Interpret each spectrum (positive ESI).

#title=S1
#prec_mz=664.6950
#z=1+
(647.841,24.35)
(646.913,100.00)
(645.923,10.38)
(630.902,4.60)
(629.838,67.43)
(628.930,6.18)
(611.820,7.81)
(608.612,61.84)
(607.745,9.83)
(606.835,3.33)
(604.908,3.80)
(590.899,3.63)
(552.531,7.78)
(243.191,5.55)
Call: Best ion formula, uncertain: C44H90NO2+. A better scan would help confirm this. Some main peaks are unassigned, so the spectrum may be mixed. Elutes at 68.2 min.

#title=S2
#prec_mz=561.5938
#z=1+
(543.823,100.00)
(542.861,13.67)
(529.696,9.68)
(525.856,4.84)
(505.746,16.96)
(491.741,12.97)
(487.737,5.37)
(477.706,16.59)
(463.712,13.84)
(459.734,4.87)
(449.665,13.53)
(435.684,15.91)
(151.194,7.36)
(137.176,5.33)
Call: Best ion formula, uncertain: C39H77O+. A better scan would help confirm this. Elutes at 68.2 min.

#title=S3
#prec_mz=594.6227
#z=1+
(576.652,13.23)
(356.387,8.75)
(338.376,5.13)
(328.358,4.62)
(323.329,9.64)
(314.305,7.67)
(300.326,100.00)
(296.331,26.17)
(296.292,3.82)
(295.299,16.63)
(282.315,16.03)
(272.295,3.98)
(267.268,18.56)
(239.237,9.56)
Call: Reads as inorganic or metal-containing ion. A better scan would help confirm this. Confidence 0.75. Elutes at 68.2 min.

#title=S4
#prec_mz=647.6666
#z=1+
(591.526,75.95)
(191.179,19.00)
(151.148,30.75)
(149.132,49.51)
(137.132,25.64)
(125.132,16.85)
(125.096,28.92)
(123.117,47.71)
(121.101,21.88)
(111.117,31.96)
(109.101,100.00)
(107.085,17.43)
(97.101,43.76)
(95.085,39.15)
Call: Likely formula C44H86O2 ([M+H]+, ion C44H87O2+). Confidence 0.80. Elutes at 68.2 min.
Fragment ions: 95.085 C7H11+; 97.101 C7H13+; 107.085 C8H11+; 109.101 C8H13+; 111.117 C8H15+; 121.101 C9H13+; 123.117 C9H15+; 125.096 C8H13O+; 125.132 C9H17+; 137.132 C10H17+; 149.132 C11H17+; 151.148 C11H19+; 191.179 C14H23+

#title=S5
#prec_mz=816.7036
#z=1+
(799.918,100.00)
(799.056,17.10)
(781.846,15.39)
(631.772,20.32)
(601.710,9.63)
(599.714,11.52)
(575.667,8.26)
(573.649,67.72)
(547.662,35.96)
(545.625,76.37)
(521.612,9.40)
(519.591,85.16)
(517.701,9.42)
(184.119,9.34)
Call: Best ion formula, uncertain: C51H94NO6+. Elutes at 68.4 min.

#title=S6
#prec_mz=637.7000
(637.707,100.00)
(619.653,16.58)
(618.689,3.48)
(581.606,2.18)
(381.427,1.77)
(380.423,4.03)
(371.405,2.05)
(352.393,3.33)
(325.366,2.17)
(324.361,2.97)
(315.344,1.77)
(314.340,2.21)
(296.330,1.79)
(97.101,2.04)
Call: Fragments with one fitting formula: 97.101 C7H13+. Elutes at 68.4 min.

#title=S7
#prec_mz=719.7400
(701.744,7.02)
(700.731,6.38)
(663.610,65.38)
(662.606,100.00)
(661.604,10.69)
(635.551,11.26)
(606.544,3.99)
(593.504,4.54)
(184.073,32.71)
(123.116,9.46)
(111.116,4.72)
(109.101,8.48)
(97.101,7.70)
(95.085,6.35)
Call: Fragments with one fitting formula: 123.116 C9H15+, 109.101 C8H13+, 97.101 C7H13+, 95.085 C7H11+. Elutes at 68.4 min.

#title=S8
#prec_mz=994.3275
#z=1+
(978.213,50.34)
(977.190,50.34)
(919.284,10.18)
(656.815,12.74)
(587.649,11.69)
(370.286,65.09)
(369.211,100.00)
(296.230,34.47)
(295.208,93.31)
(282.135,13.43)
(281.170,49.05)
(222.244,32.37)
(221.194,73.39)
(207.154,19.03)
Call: Reads as siloxane background ion. A better scan would help confirm this. Confidence 0.93. Elutes at 68.4 min.

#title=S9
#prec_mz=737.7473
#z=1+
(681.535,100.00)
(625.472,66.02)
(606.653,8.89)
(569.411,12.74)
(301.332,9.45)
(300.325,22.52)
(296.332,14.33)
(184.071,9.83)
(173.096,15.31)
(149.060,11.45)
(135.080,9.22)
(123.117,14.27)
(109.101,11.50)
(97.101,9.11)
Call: Fragments with one fitting formula: 123.117 C9H15+, 109.101 C8H13+, 97.101 C7H13+. Elutes at 68.5 min.

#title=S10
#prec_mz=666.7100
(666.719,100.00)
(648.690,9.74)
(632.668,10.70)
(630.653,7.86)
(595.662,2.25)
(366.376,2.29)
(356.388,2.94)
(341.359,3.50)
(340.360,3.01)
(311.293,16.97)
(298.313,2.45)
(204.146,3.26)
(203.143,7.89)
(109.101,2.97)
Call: Fragments with one fitting formula: 109.101 C8H13+. Elutes at 68.5 min.

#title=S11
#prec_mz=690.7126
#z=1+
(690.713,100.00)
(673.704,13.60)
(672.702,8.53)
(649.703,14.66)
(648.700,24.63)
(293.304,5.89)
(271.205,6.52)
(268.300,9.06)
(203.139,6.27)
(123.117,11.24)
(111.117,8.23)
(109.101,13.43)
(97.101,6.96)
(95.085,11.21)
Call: Neutral losses: H2O to 672.702. Fragments with one fitting formula: 123.117 C9H15+, 111.117 C8H15+, 109.101 C8H13+, 97.101 C7H13+, 95.085 C7H11+. Elutes at 68.5 min.

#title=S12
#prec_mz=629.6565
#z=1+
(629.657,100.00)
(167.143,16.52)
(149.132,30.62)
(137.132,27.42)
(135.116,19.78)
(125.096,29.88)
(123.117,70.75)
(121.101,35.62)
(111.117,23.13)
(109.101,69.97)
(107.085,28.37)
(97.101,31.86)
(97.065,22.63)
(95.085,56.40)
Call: Best ion formula, uncertain: C44H85O+. Confidence 0.77. Elutes at 68.5 min.
Fragment ions: 95.085 C7H11+; 97.065 C6H9O+; 97.101 C7H13+; 107.085 C8H11+; 109.101 C8H13+; 111.117 C8H15+; 121.101 C9H13+; 123.117 C9H15+; 125.096 C8H13O+; 135.116 C10H15+; 137.132 C10H17+; 149.132 C11H17+; 167.143 C11H19O+; 629.657 precursor

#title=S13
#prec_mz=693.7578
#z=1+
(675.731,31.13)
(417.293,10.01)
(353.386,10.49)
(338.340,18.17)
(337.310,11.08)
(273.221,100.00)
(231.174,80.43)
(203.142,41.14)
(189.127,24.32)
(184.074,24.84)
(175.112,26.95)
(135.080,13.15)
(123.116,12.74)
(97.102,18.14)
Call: Fragments with one fitting formula: 135.080 C9H11O+, 123.116 C9H15+, 97.102 C7H13+. Tentative formulas, best first: C46H97N2O+ 0.35. Elutes at 68.6 min.

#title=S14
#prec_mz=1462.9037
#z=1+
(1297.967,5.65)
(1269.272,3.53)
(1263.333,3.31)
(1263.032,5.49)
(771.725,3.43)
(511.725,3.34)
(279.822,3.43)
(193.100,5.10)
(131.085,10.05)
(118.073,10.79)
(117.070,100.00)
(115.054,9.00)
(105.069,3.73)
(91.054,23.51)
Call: Fragments with one fitting formula: 131.085 C10H11+, 117.070 C9H9+, 115.054 C9H7+, 91.054 C7H7+. Elutes at 68.6 min.

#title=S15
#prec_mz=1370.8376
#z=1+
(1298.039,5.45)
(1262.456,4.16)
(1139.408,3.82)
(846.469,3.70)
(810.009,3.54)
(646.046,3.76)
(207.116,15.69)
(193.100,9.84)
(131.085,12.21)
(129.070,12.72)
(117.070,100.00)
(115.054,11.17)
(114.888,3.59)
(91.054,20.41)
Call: Fragments with one fitting formula: 131.085 C10H11+, 129.070 C10H9+, 117.070 C9H9+, 115.054 C9H7+, 91.054 C7H7+. Elutes at 68.6 min.

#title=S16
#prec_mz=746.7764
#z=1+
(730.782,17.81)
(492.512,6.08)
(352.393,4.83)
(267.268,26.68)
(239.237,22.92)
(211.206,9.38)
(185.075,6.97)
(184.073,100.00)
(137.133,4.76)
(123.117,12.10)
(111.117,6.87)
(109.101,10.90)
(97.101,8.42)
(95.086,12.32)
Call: Fragments with one fitting formula: 123.117 C9H15+, 111.117 C8H15+, 109.101 C8H13+, 97.101 C7H13+, 95.086 C7H11+. Elutes at 68.6 min.

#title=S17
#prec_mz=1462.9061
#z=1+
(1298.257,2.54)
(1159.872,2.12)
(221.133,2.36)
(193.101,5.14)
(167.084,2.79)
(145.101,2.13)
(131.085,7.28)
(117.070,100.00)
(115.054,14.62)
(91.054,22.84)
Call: Fragments with one fitting formula: 131.085 C10H11+, 117.070 C9H9+, 115.054 C9H7+, 91.054 C7H7+. Elutes at 68.6 min.

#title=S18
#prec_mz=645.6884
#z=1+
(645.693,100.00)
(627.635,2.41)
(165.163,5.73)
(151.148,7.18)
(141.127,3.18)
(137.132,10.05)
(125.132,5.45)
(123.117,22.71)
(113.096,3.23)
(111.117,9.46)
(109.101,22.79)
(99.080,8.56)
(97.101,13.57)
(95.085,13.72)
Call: Best ion formula, uncertain: C45H89O+. Confidence 0.56. Elutes at 68.7 min.
Fragment ions: 95.085 C7H11+; 97.101 C7H13+; 99.080 C6H11O+; 109.101 C8H13+; 111.117 C8H15+; 113.096 C7H13O+; 123.117 C9H15+; 125.132 C9H17+; 137.132 C10H17+; 141.127 C9H17O+; 151.148 C11H19+; 165.163 C12H21+; 645.693 precursor

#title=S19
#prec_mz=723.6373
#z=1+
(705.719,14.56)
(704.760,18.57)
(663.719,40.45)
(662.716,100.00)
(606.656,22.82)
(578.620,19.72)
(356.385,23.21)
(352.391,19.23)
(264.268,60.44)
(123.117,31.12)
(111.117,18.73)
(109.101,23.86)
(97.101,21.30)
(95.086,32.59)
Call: Fragments with one fitting formula: 123.117 C9H15+, 111.117 C8H15+, 109.101 C8H13+, 97.101 C7H13+, 95.086 C7H11+. Elutes at 68.7 min.

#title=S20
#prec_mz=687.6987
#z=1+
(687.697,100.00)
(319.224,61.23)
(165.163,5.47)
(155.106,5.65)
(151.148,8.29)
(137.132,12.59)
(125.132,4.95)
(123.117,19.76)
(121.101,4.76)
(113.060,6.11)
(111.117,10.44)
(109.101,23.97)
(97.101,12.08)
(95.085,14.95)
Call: Fragments with one fitting formula: 165.163 C12H21+, 151.148 C11H19+, 137.132 C10H17+, 125.132 C9H17+, 123.117 C9H15+, 121.101 C9H13+, 111.117 C8H15+, 109.101 C8H13+, 97.101 C7H13+, 95.085 C7H11+. Elutes at 68.7 min.

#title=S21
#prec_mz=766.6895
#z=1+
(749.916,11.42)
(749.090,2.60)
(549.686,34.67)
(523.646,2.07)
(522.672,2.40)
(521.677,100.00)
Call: The ion is C47H92NO6+. A better scan would help confirm this. Elutes at 68.8 min.

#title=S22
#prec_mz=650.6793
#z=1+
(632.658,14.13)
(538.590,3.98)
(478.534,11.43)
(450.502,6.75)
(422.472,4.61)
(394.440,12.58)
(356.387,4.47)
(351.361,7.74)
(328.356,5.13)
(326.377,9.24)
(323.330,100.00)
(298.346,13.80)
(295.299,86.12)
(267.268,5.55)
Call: Best ion formula, uncertain: C43H88NO2+. Confidence 0.68. Elutes at 68.8 min.
Fragment ions: 267.268 C18H35O+; 295.299 C20H39O+; 298.346 C20H44N+; 323.330 C22H43O+; 326.377 C22H48N+; 328.356 C21H46NO+; 351.361 C24H47O+; 356.387 C23H50NO+; 394.440 C27H56N+; 422.472 C29H60N+; 450.502 C31H64N+; 478.534 C33H68N+ (loss of C10H20O2)

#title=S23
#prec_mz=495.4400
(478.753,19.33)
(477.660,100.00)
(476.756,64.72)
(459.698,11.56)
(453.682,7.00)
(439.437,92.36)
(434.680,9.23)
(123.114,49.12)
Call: Best ion formula, uncertain: C31H59O4+. A better scan would help confirm this. Elutes at 68.8 min.

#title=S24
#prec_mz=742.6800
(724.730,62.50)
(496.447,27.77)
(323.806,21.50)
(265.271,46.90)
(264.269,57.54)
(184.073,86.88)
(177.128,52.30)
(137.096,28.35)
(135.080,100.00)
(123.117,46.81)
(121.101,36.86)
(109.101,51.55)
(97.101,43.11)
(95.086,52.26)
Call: Fragments with one fitting formula: 123.117 C9H15+, 121.101 C9H13+, 109.101 C8H13+, 97.101 C7H13+, 95.086 C7H11+. Elutes at 68.8 min.

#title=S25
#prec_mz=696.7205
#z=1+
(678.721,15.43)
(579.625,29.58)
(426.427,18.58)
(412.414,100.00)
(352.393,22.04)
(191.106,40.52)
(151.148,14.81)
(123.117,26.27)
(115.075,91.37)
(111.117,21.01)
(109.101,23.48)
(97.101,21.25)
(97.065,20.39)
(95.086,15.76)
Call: Fragments with one fitting formula: 151.148 C11H19+, 123.117 C9H15+, 111.117 C8H15+, 109.101 C8H13+, 97.101 C7H13+, 95.086 C7H11+. Tentative formulas, best first: C45H94NO3+ 0.43. Elutes at 68.9 min.

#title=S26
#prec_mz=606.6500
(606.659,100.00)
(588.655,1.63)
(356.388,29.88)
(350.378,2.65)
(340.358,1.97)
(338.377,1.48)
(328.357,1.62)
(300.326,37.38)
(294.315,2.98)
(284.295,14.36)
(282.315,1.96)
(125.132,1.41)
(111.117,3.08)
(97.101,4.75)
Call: Fragments with one fitting formula: 111.117 C8H15+, 97.101 C7H13+. Tentative formulas, best first: C41H84NO+ 0.15. Elutes at 68.9 min.

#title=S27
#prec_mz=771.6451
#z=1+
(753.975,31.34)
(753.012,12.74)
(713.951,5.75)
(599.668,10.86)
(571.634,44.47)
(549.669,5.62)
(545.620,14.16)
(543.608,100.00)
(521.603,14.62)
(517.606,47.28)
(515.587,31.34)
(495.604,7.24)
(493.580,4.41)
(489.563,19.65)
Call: The ion is C47H88NaO6+. A better scan would help confirm this. Elutes at 69.0 min.

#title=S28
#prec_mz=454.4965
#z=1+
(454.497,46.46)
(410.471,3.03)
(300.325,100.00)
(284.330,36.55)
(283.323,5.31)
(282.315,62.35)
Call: Likely formula C30H64NO ([M]+, ion C30H64NO+). Confidence 0.78. Elutes at 69.0 min.
Fragment ions: 282.315 C19H40N+ (loss of C11H24O); 284.330 C19H42N+ (loss of C11H22O); 300.325 C19H42NO+ (loss of C11H22); 454.497 precursor

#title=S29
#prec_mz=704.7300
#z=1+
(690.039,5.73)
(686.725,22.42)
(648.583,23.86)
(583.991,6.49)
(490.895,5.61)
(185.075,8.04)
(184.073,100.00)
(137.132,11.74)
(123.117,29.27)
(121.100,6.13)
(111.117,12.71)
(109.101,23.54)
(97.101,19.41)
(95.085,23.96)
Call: Fragments with one fitting formula: 137.132 C10H17+, 123.117 C9H15+, 121.100 C9H13+, 111.117 C8H15+, 109.101 C8H13+, 97.101 C7H13+, 95.085 C7H11+. Elutes at 69.0 min.

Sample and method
Organism: Homo sapiens
Mass spectrometer: LTQ Orbitrap Velos
Method: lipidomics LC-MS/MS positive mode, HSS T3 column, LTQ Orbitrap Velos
Treatment: icMERS-CoV infection
Time: 48 h
Material: primary human airway epithelial cells
Dataset: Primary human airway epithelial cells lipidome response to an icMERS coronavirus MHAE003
